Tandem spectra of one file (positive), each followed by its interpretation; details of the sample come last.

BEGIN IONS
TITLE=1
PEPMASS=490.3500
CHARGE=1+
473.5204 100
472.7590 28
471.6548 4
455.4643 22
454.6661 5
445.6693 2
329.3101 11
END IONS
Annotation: Ion formula probably C29H48NO5+. This scan alone may not settle the call. Much of the strong signal is not assigned to this ion. Eluted at 36.2 min.

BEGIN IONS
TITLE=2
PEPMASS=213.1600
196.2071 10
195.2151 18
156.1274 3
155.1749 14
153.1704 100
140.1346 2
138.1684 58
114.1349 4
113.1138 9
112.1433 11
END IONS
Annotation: Ion formula C11H21N2O2+; adduct and structure open. This scan alone may not settle the call. Much of the strong signal is not assigned to this ion. Eluted at 36.5 min.

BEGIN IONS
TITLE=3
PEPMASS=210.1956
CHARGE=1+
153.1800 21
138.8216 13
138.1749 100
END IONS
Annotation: Ion formula C12H24N3+; adduct and structure open. This scan alone may not settle the call. Much of the strong signal is not assigned to this ion. Eluted at 36.7 min.

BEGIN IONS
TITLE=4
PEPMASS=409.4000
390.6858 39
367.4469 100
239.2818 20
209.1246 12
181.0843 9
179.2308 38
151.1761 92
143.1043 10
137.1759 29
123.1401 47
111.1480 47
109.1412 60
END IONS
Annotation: Ion formula C27H53O2+; adduct and structure open. This scan alone may not settle the call. Much of the strong signal is not assigned to this ion. Eluted at 36.9 min.

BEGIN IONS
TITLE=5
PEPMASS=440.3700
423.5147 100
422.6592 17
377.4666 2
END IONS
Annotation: Ion formula probably C26H50NO4+. This scan alone may not settle the call. Much of the strong signal is not assigned to this ion. Eluted at 35.7 min.

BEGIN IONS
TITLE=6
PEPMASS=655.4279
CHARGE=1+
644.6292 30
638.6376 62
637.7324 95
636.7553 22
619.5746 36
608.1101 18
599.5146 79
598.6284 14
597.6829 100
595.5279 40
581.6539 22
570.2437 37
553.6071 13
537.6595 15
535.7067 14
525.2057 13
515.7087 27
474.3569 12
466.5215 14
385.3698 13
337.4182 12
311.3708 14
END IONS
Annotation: Ion formula probably C38H59N2O7+. This ion alone may not settle the call. Eluted at 36.5 min.

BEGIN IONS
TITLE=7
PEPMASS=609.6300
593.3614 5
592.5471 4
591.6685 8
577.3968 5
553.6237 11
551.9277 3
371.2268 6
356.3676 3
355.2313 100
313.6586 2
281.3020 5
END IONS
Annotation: Reads as siloxane background ion. This scan alone may not settle the call. Eluted at 36.6 min.

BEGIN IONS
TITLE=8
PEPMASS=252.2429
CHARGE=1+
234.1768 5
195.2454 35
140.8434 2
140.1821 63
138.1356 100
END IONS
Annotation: Ion formula C15H30N3+; adduct and structure open. This scan alone may not settle the call. Much of the strong signal is not assigned to this ion. Eluted at 37.2 min.

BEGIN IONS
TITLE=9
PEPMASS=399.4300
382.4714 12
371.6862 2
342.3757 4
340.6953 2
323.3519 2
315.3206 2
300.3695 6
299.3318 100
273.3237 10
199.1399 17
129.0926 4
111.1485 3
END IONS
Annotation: Tentative formulas, best first: C25H55N2O+ (score 0.15, explains 30%). Eluted at 36.8 min.

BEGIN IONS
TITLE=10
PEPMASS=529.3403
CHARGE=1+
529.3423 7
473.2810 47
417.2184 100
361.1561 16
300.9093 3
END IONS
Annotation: Ion formula probably C32H50O4P+. Eluted at 36.4 min.
Peak formulas, by exact mass: m/z 529.3423 C32H50O4P+ precursor; m/z 473.2810 C28H42O4P+ loss of C4H8; m/z 417.2184 C24H34O4P+; m/z 361.1561 C20H26O4P+

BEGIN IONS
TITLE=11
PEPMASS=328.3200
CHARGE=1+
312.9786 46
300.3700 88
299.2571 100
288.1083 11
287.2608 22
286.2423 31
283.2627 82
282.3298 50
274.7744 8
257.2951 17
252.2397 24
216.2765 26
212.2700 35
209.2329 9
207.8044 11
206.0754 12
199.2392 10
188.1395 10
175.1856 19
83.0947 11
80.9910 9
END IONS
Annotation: Ion formula C20H42NO2+; adduct and structure open. Much of the strong signal is not assigned to this ion. Eluted at 37.0 min.

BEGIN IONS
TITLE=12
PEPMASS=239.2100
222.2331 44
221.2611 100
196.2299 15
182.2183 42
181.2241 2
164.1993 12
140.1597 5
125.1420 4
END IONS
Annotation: Ion formula C14H27N2O+; adduct and structure open. This scan alone may not settle the call. Much of the strong signal is not assigned to this ion. Eluted at 36.5 min.

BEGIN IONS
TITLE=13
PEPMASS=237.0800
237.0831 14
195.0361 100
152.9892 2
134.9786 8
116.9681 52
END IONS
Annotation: Probably not a sample metabolite as such: calcium adduct ion, CaC8H21O3S+. Eluted at 36.4 min.

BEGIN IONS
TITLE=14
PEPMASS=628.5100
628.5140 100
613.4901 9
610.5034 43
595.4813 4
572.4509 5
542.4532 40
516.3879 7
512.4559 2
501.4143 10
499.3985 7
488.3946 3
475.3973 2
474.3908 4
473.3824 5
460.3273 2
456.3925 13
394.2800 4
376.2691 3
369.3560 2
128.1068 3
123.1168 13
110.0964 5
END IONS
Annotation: Neutral losses: H2O to 610.5034, C4H8 to 572.4509. Tentative formulas, best first: C36H70NO7+ (score 0.89, explains 91%). The first would be C36H69NO7 as [M+H]+. Under C36H70NO7+: peaks explained: 610.5034 C36H68NO6+, 572.4509 C32H62NO7+, 516.3879 C28H54NO7+, 501.4143 C29H57O6+, 499.3985 C29H55O6+, 488.3946 C27H54NO6+, 475.3973 C27H55O6+, 473.3824 C27H53O6+, 460.3273 C24H46NO7+, 394.2800 C19H40NO7+, 376.2691 C19H38NO6+, 128.1068 C7H14NO+, 123.1168 C9H15+, 110.0964 C7H12N+. Eluted at 36.3 min.

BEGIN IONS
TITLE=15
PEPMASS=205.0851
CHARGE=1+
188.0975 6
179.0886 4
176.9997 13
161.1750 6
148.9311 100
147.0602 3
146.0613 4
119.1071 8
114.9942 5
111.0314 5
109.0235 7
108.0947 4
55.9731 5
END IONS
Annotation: Ion formula probably C12H13O3+. This scan alone may not settle the call. Much of the strong signal is not assigned to this ion. Eluted at 36.1 min.

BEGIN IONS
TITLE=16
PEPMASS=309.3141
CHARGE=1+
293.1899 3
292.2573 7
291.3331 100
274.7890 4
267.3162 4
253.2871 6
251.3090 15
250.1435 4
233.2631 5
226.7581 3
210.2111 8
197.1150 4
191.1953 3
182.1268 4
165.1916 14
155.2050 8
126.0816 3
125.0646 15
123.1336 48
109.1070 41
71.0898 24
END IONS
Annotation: Ion formula C21H41O+; adduct and structure open. This scan alone may not settle the call. Much of the strong signal is not assigned to this ion. Eluted at 36.4 min.

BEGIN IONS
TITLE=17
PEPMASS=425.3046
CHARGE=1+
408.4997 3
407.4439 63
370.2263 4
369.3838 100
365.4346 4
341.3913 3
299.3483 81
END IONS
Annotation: Ion formula C28H41O3+; adduct and structure open. This scan alone may not settle the call. Much of the strong signal is not assigned to this ion. Eluted at 37.1 min.

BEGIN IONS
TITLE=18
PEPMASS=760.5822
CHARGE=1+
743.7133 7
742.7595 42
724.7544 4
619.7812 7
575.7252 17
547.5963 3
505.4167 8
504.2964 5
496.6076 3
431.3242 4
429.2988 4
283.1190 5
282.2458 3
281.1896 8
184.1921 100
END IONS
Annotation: Ion formula probably C42H83NO8P+. This scan alone may not settle the call. Much of the strong signal is not assigned to this ion. Eluted at 37.1 min.

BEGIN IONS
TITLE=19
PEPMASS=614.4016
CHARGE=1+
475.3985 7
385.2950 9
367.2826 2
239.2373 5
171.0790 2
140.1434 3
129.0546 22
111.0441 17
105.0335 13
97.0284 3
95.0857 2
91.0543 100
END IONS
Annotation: Ion C36H56NO7+, likely [M+NH4]+ of C36H52O7; structure open. Eluted at 36.6 min.
Peak formulas, by exact mass: m/z 385.2950 C22H41O5+; m/z 239.2373 C16H31O+; m/z 129.0546 C6H9O3+; m/z 111.0441 C6H7O2+; m/z 105.0335 C7H5O+; m/z 91.0543 C7H7+
Structure candidates for C36H52O7 [M+NH4]+, most likely first: CCCCCCCCCCCCCCCC(=O)OCC(O)C1OC(c2ccccc2)OC2COC(c3ccccc3)OC21: 18%; CC(C)CCCCCCCCCCCCC(=O)OCC(O)C1OC(c2ccccc2)OC2COC(c3ccccc3)OC21: 10%; none of these: 72%

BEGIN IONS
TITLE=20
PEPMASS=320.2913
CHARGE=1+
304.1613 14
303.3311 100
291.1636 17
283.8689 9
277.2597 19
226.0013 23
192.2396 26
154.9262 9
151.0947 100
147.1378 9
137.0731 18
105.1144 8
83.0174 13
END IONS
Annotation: Low-mass fragments fit 147.1378 C8H19O2+, 105.1144 C3H13N4+. Eluted at 36.6 min.

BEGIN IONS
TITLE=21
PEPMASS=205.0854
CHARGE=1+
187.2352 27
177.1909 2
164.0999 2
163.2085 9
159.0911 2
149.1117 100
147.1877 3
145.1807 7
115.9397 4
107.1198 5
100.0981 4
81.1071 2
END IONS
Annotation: Ion formula C12H13O3+; adduct and structure open. This scan alone may not settle the call. Much of the strong signal is not assigned to this ion. Eluted at 37.2 min.

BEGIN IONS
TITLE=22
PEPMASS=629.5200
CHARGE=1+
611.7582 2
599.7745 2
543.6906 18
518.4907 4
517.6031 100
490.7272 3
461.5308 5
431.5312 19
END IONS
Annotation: Reads as inorganic or metal-containing ion. This scan alone may not settle the call. Eluted at 35.9 min.

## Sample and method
Organism or sample type: Homo sapiens
MS platform: LTQ Orbitrap Velos
Run details: time: 48 h; method: lipidomics LC-MS/MS positive mode, HSS T3 column, LTQ Orbitrap Velos; treatment: mock infection; material: primary human airway epithelial cells
Study: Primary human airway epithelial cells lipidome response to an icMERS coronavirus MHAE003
